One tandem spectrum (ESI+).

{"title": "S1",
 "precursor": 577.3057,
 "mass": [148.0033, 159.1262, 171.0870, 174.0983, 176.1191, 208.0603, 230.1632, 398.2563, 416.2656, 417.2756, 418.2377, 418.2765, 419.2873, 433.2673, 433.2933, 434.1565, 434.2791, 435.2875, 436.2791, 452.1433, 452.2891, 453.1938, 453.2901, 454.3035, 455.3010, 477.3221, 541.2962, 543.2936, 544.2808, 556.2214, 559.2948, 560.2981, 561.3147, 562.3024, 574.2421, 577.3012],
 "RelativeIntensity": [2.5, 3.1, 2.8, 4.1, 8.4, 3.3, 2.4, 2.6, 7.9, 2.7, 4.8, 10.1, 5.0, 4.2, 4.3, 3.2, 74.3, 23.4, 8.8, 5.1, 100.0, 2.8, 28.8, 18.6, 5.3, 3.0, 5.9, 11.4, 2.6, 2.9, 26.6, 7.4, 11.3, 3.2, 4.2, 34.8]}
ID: Mass differences fit H2O to 559.2948. Candidate ion formulas, none certain: C25H45N4O11+ (83% of fragment height). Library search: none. It comes off at 3.7 min.

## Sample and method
Source given for the study: animalia
Mass spectrometer: maXis
Preparation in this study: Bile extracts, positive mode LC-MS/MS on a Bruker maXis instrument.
Material: bile
Method: positive mode LC-MS/MS, maXis
Study: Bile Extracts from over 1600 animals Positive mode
Keywords: Bile Acids, Animals, Bile Salts
